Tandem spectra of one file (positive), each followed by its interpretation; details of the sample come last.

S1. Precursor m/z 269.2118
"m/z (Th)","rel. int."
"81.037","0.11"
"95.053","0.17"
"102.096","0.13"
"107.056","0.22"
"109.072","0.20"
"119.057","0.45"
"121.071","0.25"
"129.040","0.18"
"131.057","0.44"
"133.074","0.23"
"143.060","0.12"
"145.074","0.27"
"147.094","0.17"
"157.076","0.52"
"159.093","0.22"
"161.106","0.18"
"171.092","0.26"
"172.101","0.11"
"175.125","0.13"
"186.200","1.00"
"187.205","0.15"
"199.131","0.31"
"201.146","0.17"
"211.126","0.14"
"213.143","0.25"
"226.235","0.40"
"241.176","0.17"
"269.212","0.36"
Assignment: No formula scored well. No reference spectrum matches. Eluted at 650 s.

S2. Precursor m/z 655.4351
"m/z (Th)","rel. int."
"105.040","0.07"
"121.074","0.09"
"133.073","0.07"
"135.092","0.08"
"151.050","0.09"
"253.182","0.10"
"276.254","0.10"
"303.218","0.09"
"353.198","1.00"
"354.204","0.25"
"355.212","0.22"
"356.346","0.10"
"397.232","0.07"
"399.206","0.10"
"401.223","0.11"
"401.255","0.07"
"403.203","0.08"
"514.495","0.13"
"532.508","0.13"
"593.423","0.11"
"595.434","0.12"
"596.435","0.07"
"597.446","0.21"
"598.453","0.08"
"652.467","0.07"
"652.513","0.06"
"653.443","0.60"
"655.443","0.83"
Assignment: Fragments with one fitting formula: 135.092 C8H11N2+. No formula scored well. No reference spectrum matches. Eluted at 583 s.

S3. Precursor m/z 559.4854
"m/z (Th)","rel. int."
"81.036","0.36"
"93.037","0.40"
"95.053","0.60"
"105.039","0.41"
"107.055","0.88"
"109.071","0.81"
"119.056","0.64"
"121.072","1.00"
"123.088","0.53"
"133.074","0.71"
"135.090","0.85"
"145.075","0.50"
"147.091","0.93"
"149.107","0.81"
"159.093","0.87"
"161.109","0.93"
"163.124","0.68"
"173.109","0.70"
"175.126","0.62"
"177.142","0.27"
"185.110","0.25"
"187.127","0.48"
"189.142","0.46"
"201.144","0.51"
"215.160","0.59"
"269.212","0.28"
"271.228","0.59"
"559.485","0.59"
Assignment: Fragments with one fitting formula: 149.107 C9H13N2+. No formula scored well. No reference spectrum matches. Eluted at 449 s.

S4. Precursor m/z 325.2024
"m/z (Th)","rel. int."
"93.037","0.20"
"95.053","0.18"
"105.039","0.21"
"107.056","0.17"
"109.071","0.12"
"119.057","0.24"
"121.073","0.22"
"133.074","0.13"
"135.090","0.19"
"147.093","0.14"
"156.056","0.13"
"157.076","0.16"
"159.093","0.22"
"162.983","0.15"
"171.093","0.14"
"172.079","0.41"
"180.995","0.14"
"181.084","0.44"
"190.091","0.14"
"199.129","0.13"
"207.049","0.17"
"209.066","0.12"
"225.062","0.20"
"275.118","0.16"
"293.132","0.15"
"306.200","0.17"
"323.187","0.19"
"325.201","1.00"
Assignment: Fragments with one fitting formula: 157.076 C10H9N2+, 156.056 C9H6N3+. No formula scored well. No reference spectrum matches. Eluted at 439 s.

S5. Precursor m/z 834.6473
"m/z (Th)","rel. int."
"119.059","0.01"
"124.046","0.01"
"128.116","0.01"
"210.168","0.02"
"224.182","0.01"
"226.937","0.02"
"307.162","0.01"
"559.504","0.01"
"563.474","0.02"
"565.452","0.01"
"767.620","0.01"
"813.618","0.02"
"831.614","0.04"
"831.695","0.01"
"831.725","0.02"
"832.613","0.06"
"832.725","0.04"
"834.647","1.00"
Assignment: Best ion formula, uncertain: C47H89NNaO9+. This ion alone may not settle the call. Eluted at 677 s.

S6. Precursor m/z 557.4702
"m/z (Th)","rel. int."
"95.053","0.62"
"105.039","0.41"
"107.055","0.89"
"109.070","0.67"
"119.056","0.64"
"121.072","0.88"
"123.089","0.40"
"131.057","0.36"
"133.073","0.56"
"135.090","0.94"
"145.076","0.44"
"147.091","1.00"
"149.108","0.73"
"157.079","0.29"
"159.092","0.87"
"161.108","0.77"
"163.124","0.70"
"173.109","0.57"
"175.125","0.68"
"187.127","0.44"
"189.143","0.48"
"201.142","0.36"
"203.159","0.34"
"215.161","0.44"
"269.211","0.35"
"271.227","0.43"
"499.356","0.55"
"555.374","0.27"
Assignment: Fragments with one fitting formula: 161.108 C10H13N2+, 145.076 C9H9N2+. No formula scored well. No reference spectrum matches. Eluted at 451 s.

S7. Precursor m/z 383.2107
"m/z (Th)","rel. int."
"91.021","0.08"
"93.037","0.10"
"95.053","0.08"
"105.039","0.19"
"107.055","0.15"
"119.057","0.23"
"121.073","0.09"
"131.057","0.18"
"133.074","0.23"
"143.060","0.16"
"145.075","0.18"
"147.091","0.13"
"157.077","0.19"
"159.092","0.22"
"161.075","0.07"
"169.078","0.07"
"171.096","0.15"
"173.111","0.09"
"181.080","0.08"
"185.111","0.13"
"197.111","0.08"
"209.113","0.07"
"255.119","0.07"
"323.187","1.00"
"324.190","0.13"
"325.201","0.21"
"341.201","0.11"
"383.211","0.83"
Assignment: No formula scored well. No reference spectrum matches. Eluted at 269 s.

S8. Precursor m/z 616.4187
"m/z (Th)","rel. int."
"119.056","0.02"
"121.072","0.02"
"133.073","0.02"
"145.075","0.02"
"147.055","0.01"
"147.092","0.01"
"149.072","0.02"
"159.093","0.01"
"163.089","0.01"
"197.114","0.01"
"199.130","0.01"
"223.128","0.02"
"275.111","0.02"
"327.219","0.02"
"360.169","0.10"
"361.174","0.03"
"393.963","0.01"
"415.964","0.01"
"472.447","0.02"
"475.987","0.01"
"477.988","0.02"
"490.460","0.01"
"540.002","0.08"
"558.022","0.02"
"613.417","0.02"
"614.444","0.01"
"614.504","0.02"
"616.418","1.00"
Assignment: Fragments with one fitting formula: 147.055 C8H7N2O+. No formula scored well. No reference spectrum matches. Eluted at 486 s.

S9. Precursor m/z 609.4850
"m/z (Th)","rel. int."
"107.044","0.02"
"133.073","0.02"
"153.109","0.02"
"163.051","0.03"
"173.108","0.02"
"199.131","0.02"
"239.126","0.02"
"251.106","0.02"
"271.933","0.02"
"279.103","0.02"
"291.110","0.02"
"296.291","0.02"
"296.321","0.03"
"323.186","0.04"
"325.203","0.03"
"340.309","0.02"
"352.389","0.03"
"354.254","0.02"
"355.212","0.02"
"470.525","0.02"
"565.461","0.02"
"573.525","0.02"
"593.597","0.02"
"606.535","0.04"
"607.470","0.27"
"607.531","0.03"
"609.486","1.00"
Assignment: Fragments with one fitting formula: 173.108 C11H13N2+. Ranked ion formulas (unconfirmed): C35H65N2O6+, score 0.10. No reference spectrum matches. Eluted at 684 s.

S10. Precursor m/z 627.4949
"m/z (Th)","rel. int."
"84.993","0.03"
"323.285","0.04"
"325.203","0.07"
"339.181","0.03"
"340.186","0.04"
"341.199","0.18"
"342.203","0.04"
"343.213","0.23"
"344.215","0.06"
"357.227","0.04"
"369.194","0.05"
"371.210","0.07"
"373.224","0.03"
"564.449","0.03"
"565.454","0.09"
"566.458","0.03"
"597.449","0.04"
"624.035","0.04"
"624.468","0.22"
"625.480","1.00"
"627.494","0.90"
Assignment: Ranked ion formulas (unconfirmed): C35H67N2O7+, score 0.16. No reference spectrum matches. Eluted at 619 s.

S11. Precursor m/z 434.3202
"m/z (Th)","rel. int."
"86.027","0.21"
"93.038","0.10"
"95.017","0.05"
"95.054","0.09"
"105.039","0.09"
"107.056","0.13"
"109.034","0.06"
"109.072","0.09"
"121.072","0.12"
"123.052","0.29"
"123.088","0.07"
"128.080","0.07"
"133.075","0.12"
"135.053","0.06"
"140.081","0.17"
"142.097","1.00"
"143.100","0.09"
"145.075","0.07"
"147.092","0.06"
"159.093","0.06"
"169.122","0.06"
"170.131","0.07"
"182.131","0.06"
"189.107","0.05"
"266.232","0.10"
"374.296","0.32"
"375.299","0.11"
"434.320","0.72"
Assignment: Fragments with one fitting formula: 169.122 C10H17O2+. No formula scored well. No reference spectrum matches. Eluted at 415 s.

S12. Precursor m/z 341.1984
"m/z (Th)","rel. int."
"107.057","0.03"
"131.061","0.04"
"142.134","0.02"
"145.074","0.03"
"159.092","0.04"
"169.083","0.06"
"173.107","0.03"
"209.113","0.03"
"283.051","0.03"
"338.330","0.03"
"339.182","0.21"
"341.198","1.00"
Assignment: Fragments with one fitting formula: 173.107 C11H13N2+, 142.134 C7H16N3+. No formula scored well. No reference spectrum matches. Eluted at 578 s.

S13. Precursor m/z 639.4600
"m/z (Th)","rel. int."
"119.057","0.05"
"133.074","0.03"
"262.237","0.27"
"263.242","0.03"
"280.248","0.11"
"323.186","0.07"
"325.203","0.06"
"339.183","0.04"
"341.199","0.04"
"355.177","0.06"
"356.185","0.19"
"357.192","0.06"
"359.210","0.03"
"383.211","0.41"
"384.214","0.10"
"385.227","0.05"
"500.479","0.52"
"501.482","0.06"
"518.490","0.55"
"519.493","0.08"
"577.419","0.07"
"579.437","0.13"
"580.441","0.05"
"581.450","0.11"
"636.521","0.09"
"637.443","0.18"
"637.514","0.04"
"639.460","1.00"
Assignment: Neutral losses: C2H4O2 to 579.437. No formula scored well. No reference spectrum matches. Eluted at 579 s.

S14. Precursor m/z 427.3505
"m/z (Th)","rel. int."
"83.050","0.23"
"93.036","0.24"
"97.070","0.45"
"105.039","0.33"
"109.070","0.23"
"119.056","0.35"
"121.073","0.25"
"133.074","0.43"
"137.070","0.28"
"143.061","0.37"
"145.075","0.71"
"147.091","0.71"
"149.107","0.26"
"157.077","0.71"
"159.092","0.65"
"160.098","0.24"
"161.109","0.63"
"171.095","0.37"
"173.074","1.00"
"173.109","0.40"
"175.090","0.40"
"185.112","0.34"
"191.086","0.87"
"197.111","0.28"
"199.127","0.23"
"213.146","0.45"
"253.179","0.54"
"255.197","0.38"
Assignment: Fragments with one fitting formula: 149.107 C9H13N2+. No formula scored well. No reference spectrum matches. Eluted at 471 s.

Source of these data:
Organism: Sarcophyton glaucum
MS platform: maXis
Setting: Short Drop-Off
Strain: S. glaucum clade F
Material: soft coral crude extract
Latitude and longitude as deposited: 7.27 N, 134.53 E
Extract: dichloromethane-methanol (1:1)
Method: C18 reverse phase, ESI positive, maXis
Dataset: Sarcophyton coral samples from Palau
